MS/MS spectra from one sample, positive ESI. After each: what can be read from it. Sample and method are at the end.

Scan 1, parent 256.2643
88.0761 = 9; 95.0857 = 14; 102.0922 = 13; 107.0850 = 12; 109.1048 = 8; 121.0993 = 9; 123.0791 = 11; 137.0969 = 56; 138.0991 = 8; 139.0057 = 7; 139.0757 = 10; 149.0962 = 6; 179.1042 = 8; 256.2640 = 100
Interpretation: Composition C16H34NO+; not identified further. tR 8.3 min.

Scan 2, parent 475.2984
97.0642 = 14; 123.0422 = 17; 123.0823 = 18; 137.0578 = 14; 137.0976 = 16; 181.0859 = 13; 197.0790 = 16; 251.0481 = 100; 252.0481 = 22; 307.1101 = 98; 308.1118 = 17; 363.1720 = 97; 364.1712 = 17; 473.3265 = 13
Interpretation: Best ion formula, uncertain: C28H44O4P+. tR 8.4 min.

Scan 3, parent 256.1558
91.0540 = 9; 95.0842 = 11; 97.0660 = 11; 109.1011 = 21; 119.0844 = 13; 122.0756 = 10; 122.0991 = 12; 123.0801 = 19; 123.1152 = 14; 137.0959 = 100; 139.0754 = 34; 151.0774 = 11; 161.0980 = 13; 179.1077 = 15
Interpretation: Candidate ion formulas, none certain: C13H22NO4+, score 0.57. Under C13H22NO4+: fragments: 139.0754 C8H11O2+, 119.0844 C9H11+, 109.1011 C8H13+, 91.0540 C7H7+. tR 9.1 min.

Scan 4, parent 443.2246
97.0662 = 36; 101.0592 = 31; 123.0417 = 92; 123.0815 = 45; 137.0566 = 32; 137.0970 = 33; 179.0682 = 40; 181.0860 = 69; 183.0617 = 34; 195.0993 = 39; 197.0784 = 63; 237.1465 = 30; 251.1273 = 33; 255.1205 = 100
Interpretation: Best ion formula, uncertain: C20H36NaO9+. This scan alone may not settle the call. tR 9.3 min.
Fragment ions: m/z 237.1465 C12H22NaO3+ | m/z 101.0592 C5H9O2+

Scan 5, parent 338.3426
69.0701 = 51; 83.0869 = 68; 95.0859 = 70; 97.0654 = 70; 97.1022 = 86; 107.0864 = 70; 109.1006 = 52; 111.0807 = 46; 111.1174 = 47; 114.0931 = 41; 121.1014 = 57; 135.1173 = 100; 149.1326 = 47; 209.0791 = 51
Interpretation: Ion C22H44NO+, likely [M+H]+ of C22H43NO; structure open. Class: Fatty Acyls. tR 9.7 min.
Fragment ions: m/z 149.1326 C11H17+ | m/z 135.1173 C10H15+ | m/z 111.1174 C8H15+ | m/z 111.0807 C7H11O+ | m/z 109.1006 C8H13+ | m/z 107.0864 C8H11+ | m/z 97.1022 C7H13+ | m/z 97.0654 C6H9O+ | m/z 95.0859 C7H11+ | m/z 69.0701 C5H9+

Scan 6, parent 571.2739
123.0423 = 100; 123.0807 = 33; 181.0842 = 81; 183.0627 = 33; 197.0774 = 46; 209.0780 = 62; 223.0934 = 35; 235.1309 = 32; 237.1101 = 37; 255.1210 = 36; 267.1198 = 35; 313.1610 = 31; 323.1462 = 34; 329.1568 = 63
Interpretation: Not annotated. tR 10.0 min.

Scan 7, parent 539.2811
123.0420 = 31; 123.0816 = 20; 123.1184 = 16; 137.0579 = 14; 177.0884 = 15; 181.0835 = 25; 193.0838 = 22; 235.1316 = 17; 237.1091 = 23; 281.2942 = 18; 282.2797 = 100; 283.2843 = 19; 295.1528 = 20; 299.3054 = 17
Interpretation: Unknown. tR 10.1 min.

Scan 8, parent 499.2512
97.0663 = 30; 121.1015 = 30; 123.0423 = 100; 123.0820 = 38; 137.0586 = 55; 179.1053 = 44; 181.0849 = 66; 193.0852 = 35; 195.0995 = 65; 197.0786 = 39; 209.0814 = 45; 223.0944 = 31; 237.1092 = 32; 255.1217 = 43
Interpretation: Unknown. tR 10.2 min.

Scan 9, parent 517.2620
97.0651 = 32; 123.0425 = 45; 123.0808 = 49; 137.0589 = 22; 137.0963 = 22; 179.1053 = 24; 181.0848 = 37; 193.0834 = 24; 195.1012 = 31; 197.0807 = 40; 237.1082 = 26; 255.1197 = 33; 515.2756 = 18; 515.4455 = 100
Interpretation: No confident match or formula. tR 10.2 min.

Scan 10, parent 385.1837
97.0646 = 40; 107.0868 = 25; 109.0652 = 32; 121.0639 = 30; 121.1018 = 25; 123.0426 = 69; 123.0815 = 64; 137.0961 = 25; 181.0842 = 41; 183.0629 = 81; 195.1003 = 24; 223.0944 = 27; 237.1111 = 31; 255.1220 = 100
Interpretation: Fragments with one fitting formula: 109.0652 C7H9O+. Candidate ion formulas, none certain: C17H30NaO8+, score 0.18. tR 10.3 min.

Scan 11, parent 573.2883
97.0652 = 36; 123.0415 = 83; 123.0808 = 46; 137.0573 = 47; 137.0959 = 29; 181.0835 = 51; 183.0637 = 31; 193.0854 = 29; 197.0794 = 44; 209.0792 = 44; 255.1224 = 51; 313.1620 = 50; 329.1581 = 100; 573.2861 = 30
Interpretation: Fragments with one fitting formula: 97.0652 C6H9O+. Candidate ion formulas, none certain: C26H46NaO12+, score 0.14. tR 10.4 min.

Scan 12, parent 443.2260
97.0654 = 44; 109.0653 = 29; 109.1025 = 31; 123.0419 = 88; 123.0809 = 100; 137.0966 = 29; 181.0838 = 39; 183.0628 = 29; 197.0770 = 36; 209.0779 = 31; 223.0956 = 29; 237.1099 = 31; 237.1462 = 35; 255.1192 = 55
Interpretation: Ion C20H36NaO9+, likely [M+Na]+ of C20H36O9; structure open. tR 10.4 min.
Fragment ions: m/z 237.1462 C12H22NaO3+ | m/z 223.0956 C12H15O4+ | m/z 109.0653 C7H9O+ | m/z 97.0654 C6H9O+

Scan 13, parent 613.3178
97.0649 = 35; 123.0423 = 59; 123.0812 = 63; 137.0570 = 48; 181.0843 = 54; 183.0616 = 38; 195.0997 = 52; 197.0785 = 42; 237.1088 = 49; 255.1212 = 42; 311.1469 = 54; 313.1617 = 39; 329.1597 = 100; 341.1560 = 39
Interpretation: Unassigned. tR 10.4 min.

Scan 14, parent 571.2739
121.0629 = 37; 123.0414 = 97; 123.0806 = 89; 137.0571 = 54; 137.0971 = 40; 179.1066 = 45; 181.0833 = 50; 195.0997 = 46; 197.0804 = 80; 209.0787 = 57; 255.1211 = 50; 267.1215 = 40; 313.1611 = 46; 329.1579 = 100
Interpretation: Candidate ion formulas, none certain: C26H44NaO12+, score 0.08. tR 10.5 min.

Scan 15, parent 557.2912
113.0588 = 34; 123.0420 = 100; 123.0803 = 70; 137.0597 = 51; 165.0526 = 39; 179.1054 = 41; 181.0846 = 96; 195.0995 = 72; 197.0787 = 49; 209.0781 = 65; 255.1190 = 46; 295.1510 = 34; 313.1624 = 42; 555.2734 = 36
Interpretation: Candidate ion formulas, none certain: C26H46NaO11+, score 0.10. tR 10.6 min.

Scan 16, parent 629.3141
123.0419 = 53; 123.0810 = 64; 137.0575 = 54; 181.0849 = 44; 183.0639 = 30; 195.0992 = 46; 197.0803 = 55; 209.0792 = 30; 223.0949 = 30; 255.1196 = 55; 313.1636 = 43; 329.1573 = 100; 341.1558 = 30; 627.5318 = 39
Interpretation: Candidate ion formulas, none certain: C29H50NaO13+, score 0.12. tR 10.6 min.

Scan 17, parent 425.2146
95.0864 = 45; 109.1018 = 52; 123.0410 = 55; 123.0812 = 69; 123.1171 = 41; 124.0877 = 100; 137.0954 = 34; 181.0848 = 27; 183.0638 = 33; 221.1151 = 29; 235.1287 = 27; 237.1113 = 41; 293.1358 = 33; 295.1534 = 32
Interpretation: Best ion formula, uncertain: C20H34NaO8+. The call may need more than this one scan. tR 10.7 min.
Fragment ions: m/z 293.1358 C14H22NaO5+ | m/z 221.1151 C11H18NaO3+ | m/z 123.1171 C9H15+ | m/z 109.1018 C8H13+ | m/z 95.0864 C7H11+

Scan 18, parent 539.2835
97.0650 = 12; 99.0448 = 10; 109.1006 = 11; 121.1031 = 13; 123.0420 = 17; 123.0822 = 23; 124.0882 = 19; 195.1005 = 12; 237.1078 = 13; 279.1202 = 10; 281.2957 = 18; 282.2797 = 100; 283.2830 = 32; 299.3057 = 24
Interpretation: Fragments with one fitting formula: 109.1006 C8H13+, 99.0448 C5H7O2+. tR 10.7 min.

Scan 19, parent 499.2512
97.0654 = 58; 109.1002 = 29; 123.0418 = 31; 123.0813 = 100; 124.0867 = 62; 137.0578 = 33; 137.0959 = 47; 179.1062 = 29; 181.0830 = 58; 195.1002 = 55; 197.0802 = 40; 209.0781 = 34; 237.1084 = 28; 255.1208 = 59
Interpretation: Best ion formula, uncertain: C23H40NaO10+. tR 10.7 min.
Fragment ions: m/z 109.1002 C8H13+ | m/z 97.0654 C6H9O+

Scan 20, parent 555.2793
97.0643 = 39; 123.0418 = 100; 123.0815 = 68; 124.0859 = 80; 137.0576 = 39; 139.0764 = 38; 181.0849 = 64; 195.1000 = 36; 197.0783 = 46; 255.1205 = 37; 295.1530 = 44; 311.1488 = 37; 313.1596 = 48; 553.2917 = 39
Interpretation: Fragments with one fitting formula: 139.0764 C8H11O2+. tR 10.8 min.

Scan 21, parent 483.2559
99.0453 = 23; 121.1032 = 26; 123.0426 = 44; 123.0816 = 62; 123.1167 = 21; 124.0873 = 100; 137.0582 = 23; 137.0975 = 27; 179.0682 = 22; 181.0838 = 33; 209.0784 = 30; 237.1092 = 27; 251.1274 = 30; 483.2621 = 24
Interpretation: Fragments with one fitting formula: 123.1167 C9H15+. tR 10.8 min.

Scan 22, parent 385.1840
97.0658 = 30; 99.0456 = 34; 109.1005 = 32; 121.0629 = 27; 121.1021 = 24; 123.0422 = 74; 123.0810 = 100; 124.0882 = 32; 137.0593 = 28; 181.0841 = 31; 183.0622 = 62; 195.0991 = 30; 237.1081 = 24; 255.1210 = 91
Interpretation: Fragments with one fitting formula: 109.1005 C8H13+, 97.0658 C6H9O+. Candidate ion formulas, none certain: C17H30NaO8+, score 0.15. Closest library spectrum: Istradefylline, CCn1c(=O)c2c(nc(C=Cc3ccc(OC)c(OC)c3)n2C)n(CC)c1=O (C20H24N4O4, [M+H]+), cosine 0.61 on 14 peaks; too weak to name it. tR 10.8 min.

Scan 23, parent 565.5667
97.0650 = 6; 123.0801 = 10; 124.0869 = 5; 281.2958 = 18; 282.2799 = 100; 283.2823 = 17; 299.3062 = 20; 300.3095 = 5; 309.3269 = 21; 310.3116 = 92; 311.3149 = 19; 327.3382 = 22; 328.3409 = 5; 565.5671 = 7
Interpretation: Tentatively N-[2-(hexadecanoylamino)ethyl]octadecanamide, CCCCCCCCCCCCCCCCCC(=O)NCCNC(=O)CCCCCCCCCCCCCCC or a related isomer (C36H72N2O2, [M+H]+). tR 10.8 min.
Chance of each structure for C36H72N2O2 [M+H]+: N-[2-(hexadecanoylamino)ethyl]octadecanamide, CCCCCCCCCCCCCCCCCC(=O)NCCNC(=O)CCCCCCCCCCCCCCC (0.54) | none of these (0.46)
Fragment ions: m/z 565.5671 C36H73N2O2+ precursor | m/z 327.3382 C20H43N2O+ | m/z 310.3116 C20H40NO+ | m/z 309.3269 C20H41N2+ | m/z 299.3062 C18H39N2O+ | m/z 282.2799 C18H36NO+ | m/z 281.2958 C18H37N2+ | m/z 97.0650 C6H9O+

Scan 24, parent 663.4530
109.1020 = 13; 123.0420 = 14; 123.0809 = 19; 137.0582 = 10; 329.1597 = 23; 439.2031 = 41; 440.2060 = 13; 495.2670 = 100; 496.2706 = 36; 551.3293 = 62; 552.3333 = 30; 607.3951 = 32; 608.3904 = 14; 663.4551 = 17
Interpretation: Tentatively Tris(2,4-di-tert-butylphenyl)phosphate, CC(C)(C)c1ccc(OP(=O)(Oc2ccc(C(C)(C)C)cc2C(C)(C)C)Oc2ccc(C(C)(C)C)cc2C(C)(C)C)c(C(C)(C)C)c1 (C42H63O4P, [M+H]+). tR 10.8 min.
Chance of each structure for C42H63O4P [M+H]+: Tris(2,4-di-tert-butylphenyl)phosphate, CC(C)(C)c1ccc(OP(=O)(Oc2ccc(C(C)(C)C)cc2C(C)(C)C)Oc2ccc(C(C)(C)C)cc2C(C)(C)C)c(C(C)(C)C)c1 (0.55) | tris(3,4-ditert-butylphenyl) phosphate, CC(C)(C)c1ccc(OP(=O)(Oc2ccc(C(C)(C)C)c(C(C)(C)C)c2)Oc2ccc(C(C)(C)C)c(C(C)(C)C)c2)cc1C(C)(C)C (0.04) | tris(3,5-ditert-butylphenyl) phosphate, CC(C)(C)c1cc(OP(=O)(Oc2cc(C(C)(C)C)cc(C(C)(C)C)c2)Oc2cc(C(C)(C)C)cc(C(C)(C)C)c2)cc(C(C)(C)C)c1 (0.04) | tris(2,6-ditert-butylphenyl) phosphate, CC(C)(C)c1cccc(C(C)(C)C)c1OP(=O)(Oc1c(C(C)(C)C)cccc1C(C)(C)C)Oc1c(C(C)(C)C)cccc1C(C)(C)C (0.03) | tris(2,5-ditert-butylphenyl) phosphate, CC(C)(C)c1ccc(C(C)(C)C)c(OP(=O)(Oc2cc(C(C)(C)C)ccc2C(C)(C)C)Oc2cc(C(C)(C)C)ccc2C(C)(C)C)c1 (0.03) | none of these (0.31)
Fragment ions: m/z 663.4551 C42H64O4P+ precursor | m/z 607.3951 C38H56O4P+ | m/z 551.3293 C34H48O4P+ | m/z 495.2670 C30H40O4P+ | m/z 439.2031 C26H32O4P+ | m/z 109.1020 C8H13+

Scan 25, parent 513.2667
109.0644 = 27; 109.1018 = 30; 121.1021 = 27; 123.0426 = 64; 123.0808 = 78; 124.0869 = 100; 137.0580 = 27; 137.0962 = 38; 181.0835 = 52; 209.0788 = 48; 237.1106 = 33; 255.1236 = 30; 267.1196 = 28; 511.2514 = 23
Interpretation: Fragments with one fitting formula: 109.1018 C8H13+. Candidate ion formulas, none certain: C24H42NaO10+, score 0.17. tR 10.9 min.

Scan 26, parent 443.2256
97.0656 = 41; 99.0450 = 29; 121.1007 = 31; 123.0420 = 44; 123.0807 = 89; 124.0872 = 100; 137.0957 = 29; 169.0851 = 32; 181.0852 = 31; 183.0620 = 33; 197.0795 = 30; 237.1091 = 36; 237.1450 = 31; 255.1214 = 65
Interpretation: Fragments with one fitting formula: 99.0450 C5H7O2+, 97.0656 C6H9O+. Candidate ion formulas, none certain: C20H36NaO9+, score 0.14. tR 10.9 min.

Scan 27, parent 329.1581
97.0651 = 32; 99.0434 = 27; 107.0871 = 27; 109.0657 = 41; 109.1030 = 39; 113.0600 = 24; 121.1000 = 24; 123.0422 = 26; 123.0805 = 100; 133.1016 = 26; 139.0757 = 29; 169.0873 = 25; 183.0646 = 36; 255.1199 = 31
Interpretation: Fragments with one fitting formula: 133.1016 C10H13+, 109.0657 C7H9O+. tR 11.0 min.

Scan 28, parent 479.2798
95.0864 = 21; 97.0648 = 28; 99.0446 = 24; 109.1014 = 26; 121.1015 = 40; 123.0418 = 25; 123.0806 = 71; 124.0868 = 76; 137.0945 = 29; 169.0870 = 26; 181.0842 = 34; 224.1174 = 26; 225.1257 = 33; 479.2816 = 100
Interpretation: Fragments with one fitting formula: 109.1014 C8H13+, 99.0446 C5H7O2+, 95.0864 C7H11+. tR 11.0 min.

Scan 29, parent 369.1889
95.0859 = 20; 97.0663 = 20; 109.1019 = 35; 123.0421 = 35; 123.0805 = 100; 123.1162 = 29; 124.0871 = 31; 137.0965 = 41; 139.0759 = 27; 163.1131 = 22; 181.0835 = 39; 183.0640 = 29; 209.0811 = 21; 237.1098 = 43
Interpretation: Best ion formula, uncertain: C19H29O7+. The call may need more than this one scan. tR 11.1 min.
Fragment ions: m/z 139.0759 C8H11O2+ | m/z 123.1162 C9H15+ | m/z 109.1019 C8H13+ | m/z 95.0859 C7H11+

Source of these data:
Mass spectrometer: maXis
Study design: A foodomics reference dataset profiling metabolites of many foods, beverages, feces and plasma by untargeted LC-MS/MS. Each run is a different food item, so there is no designed comparison between conditions.
Method: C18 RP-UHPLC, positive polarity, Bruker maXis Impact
Run type: blank
Dataset: CIAO C18-LC-MS/MS Positive Polarity
